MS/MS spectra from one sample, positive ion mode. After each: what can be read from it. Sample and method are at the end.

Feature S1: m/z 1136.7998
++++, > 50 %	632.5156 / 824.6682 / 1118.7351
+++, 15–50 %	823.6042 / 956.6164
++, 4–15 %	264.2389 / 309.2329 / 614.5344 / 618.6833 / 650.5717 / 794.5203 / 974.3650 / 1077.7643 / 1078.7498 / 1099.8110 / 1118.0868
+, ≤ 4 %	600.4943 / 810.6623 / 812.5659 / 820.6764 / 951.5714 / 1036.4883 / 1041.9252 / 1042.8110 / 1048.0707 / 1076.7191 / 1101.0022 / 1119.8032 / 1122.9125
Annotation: Tentative composition C60H114NO18+. A better scan would help confirm this. It comes off at 23.8 min.

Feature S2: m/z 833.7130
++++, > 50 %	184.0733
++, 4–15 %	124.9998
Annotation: A weak lead: SM 42:0;O3, C47H97N2O7P, [M+H]+. A better scan would help confirm this. Estimated probability 0.65. It comes off at 23.7 min.

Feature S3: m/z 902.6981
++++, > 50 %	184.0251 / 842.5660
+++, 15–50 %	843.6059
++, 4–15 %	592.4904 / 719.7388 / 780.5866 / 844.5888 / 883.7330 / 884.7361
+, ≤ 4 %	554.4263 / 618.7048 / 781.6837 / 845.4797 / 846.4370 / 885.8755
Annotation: Tentative composition C54H97NO7P+. A better scan would help confirm this. It comes off at 23.6 min.

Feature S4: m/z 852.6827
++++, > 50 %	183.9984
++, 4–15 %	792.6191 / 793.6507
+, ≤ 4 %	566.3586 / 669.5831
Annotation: Tentative composition C50H95NO7P+. A better scan would help confirm this. It comes off at 23.9 min.

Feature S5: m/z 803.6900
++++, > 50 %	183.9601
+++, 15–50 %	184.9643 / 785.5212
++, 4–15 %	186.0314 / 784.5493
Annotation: Tentative composition C46H94N2O6P+. What was isolated is the M+2 isotope of that ion. It comes off at 23.9 min.

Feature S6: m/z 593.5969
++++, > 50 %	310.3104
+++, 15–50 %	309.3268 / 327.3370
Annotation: Fragments: 327.3370 C20H43N2O+, 310.3104 C20H40NO+. [M+H]+ of C38H76N2O2; probably CCCCCCCCCCCCCCCCCC(=O)NCCNC(=O)CCCCCCCCCCCCCCCCC or a near isomer. Class: Fatty Acyls. Estimated probability 0.75. It comes off at 23.9 min.
Chance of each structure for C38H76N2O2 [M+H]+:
  CCCCCCCCCCCCCCCCCC(=O)NCCNC(=O)CCCCCCCCCCCCCCCCC (75%)
  other (25%)

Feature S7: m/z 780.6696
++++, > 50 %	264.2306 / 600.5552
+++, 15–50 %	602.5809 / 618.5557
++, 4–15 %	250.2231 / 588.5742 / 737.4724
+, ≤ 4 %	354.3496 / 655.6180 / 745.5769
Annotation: Ion C47H90NO7+, likely [M+H-H2O]+ of C47H91NO8; structure open. Class: Sphingolipids. A better scan would help confirm this. Estimated probability 0.92. It comes off at 24.0 min.

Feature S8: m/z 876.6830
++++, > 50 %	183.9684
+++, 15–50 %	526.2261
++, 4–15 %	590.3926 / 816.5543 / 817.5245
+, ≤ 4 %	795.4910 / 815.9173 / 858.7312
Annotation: Tentative composition C52H95NO7P+. A better scan would help confirm this. Some main peaks are unassigned, so the spectrum may be mixed. It comes off at 23.7 min.

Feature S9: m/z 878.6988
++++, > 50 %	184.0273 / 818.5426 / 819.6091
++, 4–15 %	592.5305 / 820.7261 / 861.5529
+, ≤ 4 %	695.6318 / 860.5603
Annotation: Tentative composition C52H97NO7P+. A better scan would help confirm this. It comes off at 24.0 min.

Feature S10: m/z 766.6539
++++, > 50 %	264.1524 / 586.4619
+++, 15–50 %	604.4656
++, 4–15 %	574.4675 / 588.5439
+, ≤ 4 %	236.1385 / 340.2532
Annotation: Tentative composition C46H88NO7+. A better scan would help confirm this. It comes off at 23.5 min.

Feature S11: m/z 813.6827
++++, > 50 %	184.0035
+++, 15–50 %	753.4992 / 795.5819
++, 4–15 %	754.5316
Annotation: Tentative composition C47H94N2O6P+. It comes off at 23.6 min.

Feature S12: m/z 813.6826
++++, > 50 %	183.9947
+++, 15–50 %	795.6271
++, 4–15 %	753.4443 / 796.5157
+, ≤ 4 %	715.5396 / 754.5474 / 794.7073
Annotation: Tentative composition C47H94N2O6P+. A better scan would help confirm this. It comes off at 24.0 min.

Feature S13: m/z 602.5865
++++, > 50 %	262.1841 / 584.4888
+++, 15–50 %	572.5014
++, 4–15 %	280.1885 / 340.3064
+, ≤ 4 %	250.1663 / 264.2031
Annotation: Ion formula C40H76NO2+; adduct and structure open. A better scan would help confirm this. Some main peaks are unassigned, so the spectrum may be mixed. It comes off at 23.7 min.

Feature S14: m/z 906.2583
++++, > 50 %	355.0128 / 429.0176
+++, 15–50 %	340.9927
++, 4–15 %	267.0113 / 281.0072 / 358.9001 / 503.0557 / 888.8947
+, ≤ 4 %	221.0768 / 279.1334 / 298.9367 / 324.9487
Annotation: Reads as siloxane background ion. A better scan would help confirm this. Estimated probability 0.93. It comes off at 24.0 min.

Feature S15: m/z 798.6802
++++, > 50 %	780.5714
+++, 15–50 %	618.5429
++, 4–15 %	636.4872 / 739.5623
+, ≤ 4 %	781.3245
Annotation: Ion formula C47H92NO8+; adduct and structure open. A better scan would help confirm this. It comes off at 24.0 min.

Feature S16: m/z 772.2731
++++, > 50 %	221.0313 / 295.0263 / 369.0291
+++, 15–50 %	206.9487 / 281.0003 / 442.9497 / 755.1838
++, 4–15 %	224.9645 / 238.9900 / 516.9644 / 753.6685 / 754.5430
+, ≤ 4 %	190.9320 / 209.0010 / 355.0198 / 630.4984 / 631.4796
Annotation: Reads as siloxane background ion. A better scan would help confirm this. Estimated probability 0.93. It comes off at 23.8 min.

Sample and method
Sample origin: Homo sapiens
Mass spectrometer: LTQ Velos ETD
Method: LC-MS/MS lipidomics positive mode
Clinical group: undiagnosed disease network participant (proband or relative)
Material: blood plasma
Title: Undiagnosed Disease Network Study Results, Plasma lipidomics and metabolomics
